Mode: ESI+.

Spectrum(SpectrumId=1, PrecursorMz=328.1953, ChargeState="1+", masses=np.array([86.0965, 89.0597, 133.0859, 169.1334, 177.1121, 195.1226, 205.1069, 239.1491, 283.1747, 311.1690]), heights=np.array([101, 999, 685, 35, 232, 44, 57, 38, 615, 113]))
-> Likely O=COCCOCCOCCOCCOCCOCCO (C13H26O8, [M+NH4]+). Class: Carboxylic acids and derivatives. Retention time: 6.6 min.
Ranked candidates for C13H26O8 [M+NH4]+: 73% O=COCCOCCOCCOCCOCCOCCO | 27% not listed
Annotated peaks: 311.1690: C13H27O8+ loss of NH3 | 283.1747: C12H27O7+ loss of CH3NO | 195.1226: C8H19O5+ loss of C5H11NO3 | 177.1121: C8H17O4+ (piece *CCOCCOCCOCCO) | 133.0859: C6H13O3+ (piece *CCOCCOCCO) | 89.0597: C4H9O2+ (piece *CCOCCO)

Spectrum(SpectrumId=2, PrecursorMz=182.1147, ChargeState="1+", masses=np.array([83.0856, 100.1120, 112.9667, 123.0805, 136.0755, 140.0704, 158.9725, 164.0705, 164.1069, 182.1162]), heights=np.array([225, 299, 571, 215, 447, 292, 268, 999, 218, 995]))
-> Ion formula probably C8H17NNaO2+. This ion alone may not settle the call. Retention time: 6.7 min.

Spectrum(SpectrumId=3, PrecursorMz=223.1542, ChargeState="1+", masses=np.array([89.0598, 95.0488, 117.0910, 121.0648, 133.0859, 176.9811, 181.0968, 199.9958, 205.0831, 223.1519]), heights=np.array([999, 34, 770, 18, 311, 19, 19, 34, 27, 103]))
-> Tentatively 3,6,9,12-Tetraoxatetradecan-1-ol, CCOCCOCCOCCOCCO (C10H22O5, [M+H]+). Class: Organooxygen compounds. Retention time: 6.7 min.
Ranked candidates for C10H22O5 [M+H]+: 56% 3,6,9,12-Tetraoxatetradecan-1-ol, CCOCCOCCOCCOCCO | 44% not listed
Annotated peaks: 223.1519: C10H23O5+ precursor | 133.0859: C6H13O3+ loss of C4H10O2 | 117.0910: C6H13O2+ loss of C4H10O3 | 89.0598: C4H9O2+ loss of C6H14O3

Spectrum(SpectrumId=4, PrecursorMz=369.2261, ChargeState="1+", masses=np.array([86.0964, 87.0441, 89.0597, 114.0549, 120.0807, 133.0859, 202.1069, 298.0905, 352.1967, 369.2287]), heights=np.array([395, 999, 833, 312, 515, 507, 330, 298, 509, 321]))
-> Small ions: 120.0807 C8H10N+, 114.0549 C5H8NO2+, 89.0597 C4H9O2+, 87.0441 C4H7O2+, 86.0964 C5H12N+. Possible markers: 120.0807 (phenylalanine immonium), 89.0597 (polyethylene glycol unit), 86.0964 (leucine or isoleucine immonium). Retention time: 6.7 min.

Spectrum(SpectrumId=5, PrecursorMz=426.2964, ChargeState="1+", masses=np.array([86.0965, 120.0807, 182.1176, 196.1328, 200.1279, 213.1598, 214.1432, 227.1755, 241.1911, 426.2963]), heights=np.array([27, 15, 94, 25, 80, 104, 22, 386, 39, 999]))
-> Ion formula probably C22H40N3O5+. Retention time: 6.7 min.
Annotated peaks: 426.2963: C22H40N3O5+ precursor | 241.1911: C13H25N2O2+ loss of C9H15NO3 | 227.1755: C12H23N2O2+ loss of C10H17NO3 | 214.1432: C11H20NO3+ | 213.1598: C11H21N2O2+ | 200.1279: C10H18NO3+ | 196.1328: C11H18NO2+ | 182.1176: C10H16NO2+ | 86.0965: C5H12N+

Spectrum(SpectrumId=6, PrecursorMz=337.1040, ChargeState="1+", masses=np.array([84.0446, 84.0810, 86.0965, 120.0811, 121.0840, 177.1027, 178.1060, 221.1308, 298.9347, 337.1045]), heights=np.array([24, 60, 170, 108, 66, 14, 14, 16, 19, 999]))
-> Small ions: 120.0811 C8H10N+, 86.0965 C5H12N+, 84.0810 C5H10N+, 84.0446 C4H6NO+. Possible markers: 120.0811 (phenylalanine immonium), 86.0965 (leucine or isoleucine immonium), 84.0810 (lysine or pipecolate immonium). Retention time: 6.7 min.

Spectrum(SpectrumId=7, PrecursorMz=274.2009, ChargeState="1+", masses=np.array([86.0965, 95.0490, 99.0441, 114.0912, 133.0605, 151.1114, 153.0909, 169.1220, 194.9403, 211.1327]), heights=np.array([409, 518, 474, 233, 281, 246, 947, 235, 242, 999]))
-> Small ions: 86.0965 C5H12N+. Possible markers: 86.0965 (leucine or isoleucine immonium). Ranked ion formulas (unconfirmed): C14H28NO4+, score 0.20. Retention time: 6.7 min.

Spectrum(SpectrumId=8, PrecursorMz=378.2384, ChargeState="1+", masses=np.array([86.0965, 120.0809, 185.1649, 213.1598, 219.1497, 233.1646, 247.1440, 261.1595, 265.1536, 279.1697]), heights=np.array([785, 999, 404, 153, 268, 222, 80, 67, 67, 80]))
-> Tentatively Ile-Val-Phe, CCC(C)C(N)C(=O)NC(C(=O)NC(Cc1ccccc1)C(=O)O)C(C)C or a related isomer (C20H31N3O4, [M+H]+). Class: Polypeptides. Retention time: 6.8 min.
Ranked candidates for C20H31N3O4 [M+H]+: 13% Ile-Val-Phe, CCC(C)C(N)C(=O)NC(C(=O)NC(Cc1ccccc1)C(=O)O)C(C)C | 10% Leu-Val-Phe, CC(C)CC(N)C(=O)NC(C(=O)NC(Cc1ccccc1)C(=O)O)C(C)C | 7% Val-Leu-Phe, CC(C)CC(NC(=O)C(N)C(C)C)C(=O)NC(Cc1ccccc1)C(=O)O | 6% Val-Ile-Phe, CCC(C)C(NC(=O)C(N)C(C)C)C(=O)NC(Cc1ccccc1)C(=O)O | 64% not listed
Annotated peaks: 279.1697: C15H23N2O3+ loss of C5H9NO | 265.1536: C14H21N2O3+ loss of C6H11NO | 261.1595: C15H21N2O2+ loss of C5H11NO2 | 247.1440: C14H19N2O2+ loss of C6H13NO2 | 233.1646: C14H21N2O+ loss of C6H11NO3 | 219.1497: C13H19N2O+ loss of C7H13NO3 | 213.1598: C11H21N2O2+ loss of C9H11NO2 | 185.1649: C10H21N2O+ loss of C10H11NO3 | 120.0809: C8H10N+ | 86.0965: C5H12N+

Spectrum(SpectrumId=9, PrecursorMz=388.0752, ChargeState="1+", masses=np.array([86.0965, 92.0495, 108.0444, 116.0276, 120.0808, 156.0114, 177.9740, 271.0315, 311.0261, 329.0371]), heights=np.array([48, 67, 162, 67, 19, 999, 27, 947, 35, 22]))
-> Small ions: 92.0495 C6H6N+. Ranked ion formulas (unconfirmed): C21H14N3O3S+, score 0.47. Retention time: 6.8 min.

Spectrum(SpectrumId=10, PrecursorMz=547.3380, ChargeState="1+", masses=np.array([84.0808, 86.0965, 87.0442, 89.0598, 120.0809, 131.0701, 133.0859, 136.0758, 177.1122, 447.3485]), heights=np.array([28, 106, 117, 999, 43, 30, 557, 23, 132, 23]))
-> Small ions: 89.0598 C4H9O2+, 87.0442 C4H7O2+, 86.0965 C5H12N+. Possible markers: 89.0598 (polyethylene glycol unit). Ranked ion formulas (unconfirmed): C30H47N2O7+, score 0.38. Retention time: 6.9 min.

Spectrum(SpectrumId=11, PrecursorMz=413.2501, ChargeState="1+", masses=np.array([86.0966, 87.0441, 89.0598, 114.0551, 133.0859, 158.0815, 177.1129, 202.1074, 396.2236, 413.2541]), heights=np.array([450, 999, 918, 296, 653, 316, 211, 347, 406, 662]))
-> Mass differences fit NH3 to 396.2236. Small ions: 158.0815 C7H12NO3+, 114.0551 C5H8NO2+, 89.0598 C4H9O2+, 87.0441 C4H7O2+, 86.0966 C5H12N+. Possible markers: 89.0598 (polyethylene glycol unit), 86.0966 (leucine or isoleucine immonium). Retention time: 6.9 min.

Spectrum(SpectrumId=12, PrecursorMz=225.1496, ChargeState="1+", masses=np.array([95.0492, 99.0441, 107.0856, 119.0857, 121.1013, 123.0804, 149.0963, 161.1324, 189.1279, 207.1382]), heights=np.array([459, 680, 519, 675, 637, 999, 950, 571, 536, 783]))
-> Mass differences fit H2O to 207.1382, 2 H2O to 189.1279. Small ions: 161.1324 C12H17+, 149.0963 C10H13O+, 121.1013 C9H13+, 119.0857 C9H11+, 107.0856 C8H11+. Retention time: 6.9 min.

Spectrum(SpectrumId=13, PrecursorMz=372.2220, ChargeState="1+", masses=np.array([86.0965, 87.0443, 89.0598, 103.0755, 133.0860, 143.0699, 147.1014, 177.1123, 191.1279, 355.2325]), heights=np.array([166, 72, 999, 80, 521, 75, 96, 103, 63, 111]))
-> Ion C15H34NO9+, likely [M+NH4]+ of C15H30O9; structure open. Class: Carboxylic acids and derivatives. A better scan would help confirm this. Retention time: 6.9 min.
Ranked candidates for C15H30O9 [M+NH4]+: 35% O=C(O)CCOCCOCCOCCOCCOCCOCCO | 7% COC(=O)COCCOCCOCCOCCOCCOCCO | 58% not listed
Annotated peaks: 191.1279: C9H19O4+ loss of C6H15NO5 | 177.1123: C8H17O4+ loss of C7H17NO5 | 147.1014: C7H15O3+ | 143.0699: C7H11O3+ | 133.0860: C6H13O3+ | 103.0755: C5H11O2+ | 89.0598: C4H9O2+ | 87.0443: C4H7O2+

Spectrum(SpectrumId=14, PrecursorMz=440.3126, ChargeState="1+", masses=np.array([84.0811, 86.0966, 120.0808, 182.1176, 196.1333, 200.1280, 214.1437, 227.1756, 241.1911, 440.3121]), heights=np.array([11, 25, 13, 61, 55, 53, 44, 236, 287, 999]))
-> Ranked ion formulas (unconfirmed): C23H42N3O5+, score 0.56. If right, neutral C23H41N3O5, [M+H]+. Under C23H42N3O5+: fragments: 241.1911 C13H25N2O2+, 227.1756 C12H23N2O2+, 214.1437 C11H20NO3+, 200.1280 C10H18NO3+, 196.1333 C11H18NO2+, 182.1176 C10H16NO2+, 120.0808 C8H10N+, 86.0966 C5H12N+. Retention time: 6.9 min.

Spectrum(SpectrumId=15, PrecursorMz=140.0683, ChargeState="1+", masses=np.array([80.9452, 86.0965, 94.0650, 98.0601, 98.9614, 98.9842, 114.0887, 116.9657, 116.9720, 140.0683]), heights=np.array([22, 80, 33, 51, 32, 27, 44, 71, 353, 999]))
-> Unknown. Retention time: 6.9 min.
